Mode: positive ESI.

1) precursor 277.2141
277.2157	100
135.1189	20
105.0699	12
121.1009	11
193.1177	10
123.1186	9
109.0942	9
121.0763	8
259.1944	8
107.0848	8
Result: Best ion formula, uncertain: C18H29O2+. A better scan would help confirm this. RT = 4.7 min

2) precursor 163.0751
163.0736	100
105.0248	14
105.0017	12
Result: Best ion formula, uncertain: C10H11O2+. A better scan would help confirm this. RT = 4.7 min

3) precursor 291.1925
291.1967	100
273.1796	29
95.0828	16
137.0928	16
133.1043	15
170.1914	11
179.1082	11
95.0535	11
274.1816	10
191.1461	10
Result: Best ion formula, uncertain: C18H27O3+. A better scan would help confirm this. RT = 4.8 min

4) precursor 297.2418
279.2298	100	C18H31O2+ (loss of H2O)
277.2164	24
280.2405	18
95.0792	14
297.2443	13	C18H33O3+ precursor
295.1876	12
295.2279	12
278.2237	11
295.2069	11
123.1132	9
Result: Best ion formula, uncertain: C18H33O3+. RT = 4.8 min

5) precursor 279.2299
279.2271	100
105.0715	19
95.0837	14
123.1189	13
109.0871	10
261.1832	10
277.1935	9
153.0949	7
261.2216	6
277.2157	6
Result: Neutral losses: H2O to 261.2216. RT = 4.8 min

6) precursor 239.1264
163.0744	100	C10H11O2+ (loss of C3H8O2)
105.0357	19
163.0465	15
117.0925	13	C6H13O2+ (loss of C7H6O2)
106.0388	9
141.0589	5
165.1139	5
164.0954	5
141.1200	4
93.0585	4
Result: C13H19O4+; most likely C13H18O4 as [M+H]+. No structure assigned. Likely class: Benzene and substituted derivatives. A better scan would help confirm this. RT = 4.8 min.
Ranked candidates for C13H18O4 [M+H]+: 1-(2-hydroxypropoxy)propan-2-yl benzoate, CC(O)COCC(C)OC(=O)c1ccccc1 (0.29) | 1-(1-hydroxypropan-2-yloxy)propan-2-yl benzoate, CC(CO)OCC(C)OC(=O)c1ccccc1 (0.06) | other (0.65)

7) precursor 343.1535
163.0748	100	C10H11O2+ (loss of C10H12O3)
105.0338	14	C7H5O+ benzoyl
309.2009	13
324.2263	10
164.0763	10
292.1976	10
91.0534	8	C7H7+
291.1841	8
95.0878	7
155.0987	6
Result: [M+H]+ of C20H22O5, probably Di(propylene glycol) dibenzoate, CC(COCC(C)OC(=O)c1ccccc1)OC(=O)c1ccccc1. RT = 4.8 min.
Ranked candidates for C20H22O5 [M+H]+: Di(propylene glycol) dibenzoate, CC(COCC(C)OC(=O)c1ccccc1)OC(=O)c1ccccc1 (0.71) | 2-(2-benzoyloxypropoxy)propyl benzoate, CC(COC(=O)c1ccccc1)OCC(C)OC(=O)c1ccccc1 (0.04) | other (0.25)

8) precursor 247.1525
89.0251	100	C3H5O3+ (loss of C9H18O2)
145.0853	61	C7H13O3+ (loss of C5H10O2)
173.0829	40
191.0942	32
247.1531	26	C12H23O5+ precursor
135.0261	15
173.0368	12
107.0322	11	C3H7O4+ (loss of C9H16O)
117.0194	9	C4H5O4+ (loss of C8H18O)
99.0068	9	C4H3O3+ (loss of C8H20O2)
Result: C12H23O5+; most likely C12H22O5 as [M+H]+. No structure assigned. A better scan would help confirm this. RT = 4.8 min.
Ranked candidates for C12H22O5 [M+H]+: dibutyl (s)-malate, CCCCOC(=O)CC(O)C(=O)OCCCC (0.17) | butyl 2-(2-butoxy-2-oxoethoxy)acetate, CCCCOC(=O)COCC(=O)OCCCC (0.05) | other (0.78)

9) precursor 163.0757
163.0763	100	C10H11O2+ precursor
105.0336	40	C7H5O+ (loss of C3H6O)
109.0672	8
121.1058	7
Result: Best ion formula, uncertain: C10H11O2+. Possibly formed in the source. RT = 4.8 min

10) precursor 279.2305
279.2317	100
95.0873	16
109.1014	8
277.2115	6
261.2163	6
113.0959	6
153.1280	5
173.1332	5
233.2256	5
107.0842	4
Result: Best ion formula, uncertain: C18H31O2+. RT = 4.8 min

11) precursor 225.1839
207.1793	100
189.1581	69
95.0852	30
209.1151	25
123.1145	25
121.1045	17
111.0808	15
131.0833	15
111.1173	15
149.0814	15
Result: Best ion formula, uncertain: C14H25O2+. Much of the strong signal is not assigned to this ion. RT = 4.8 min

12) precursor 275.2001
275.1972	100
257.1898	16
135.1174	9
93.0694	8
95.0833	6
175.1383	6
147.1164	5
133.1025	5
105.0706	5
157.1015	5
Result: Ion formula C18H27O2+; adduct and structure open. RT = 4.9 min

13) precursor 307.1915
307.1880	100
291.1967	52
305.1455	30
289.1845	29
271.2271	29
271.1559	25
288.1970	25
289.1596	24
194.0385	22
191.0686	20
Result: Best ion formula, uncertain: C18H27O4+. A better scan would help confirm this. Much of the strong signal is not assigned to this ion. RT = 4.9 min

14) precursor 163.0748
163.0732	100
105.0339	26	C7H5O+ (loss of C3H6O)
106.8689	2
Result: Ion formula C10H11O2+; adduct and structure open. A better scan would help confirm this. RT = 4.9 min.
Ranked candidates: Benzoylacetone, CC(=O)CC(=O)c1ccccc1 as [M+H]+ (0.21) | Allyl benzoate, C=CCOC(=O)c1ccccc1 as [M+H]+ (0.09) | 3-hydroxypropyl benzoate, O=C(OCCCO)c1ccccc1 as [M+H-H2O]+ (0.08) | other (0.62)

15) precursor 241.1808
127.0749	100	C7H11O2+ (loss of C7H14O)
223.1686	88	C14H23O2+ (loss of H2O)
195.1706	29
97.0653	18	C6H9O+ (loss of C8H16O2)
95.0856	16	C7H11+ (loss of C7H14O3)
177.1687	16
164.0729	15
93.0670	14
81.0665	13
107.0809	13
Result: Best ion formula, uncertain: C14H25O3+. RT = 5.0 min

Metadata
Source given for the study: environmental samples
Acquired on: maXis
Setting: semi-arid steppe facility
Treatment: cadaver decomposition
Material: soil swab near human cadaver
Method: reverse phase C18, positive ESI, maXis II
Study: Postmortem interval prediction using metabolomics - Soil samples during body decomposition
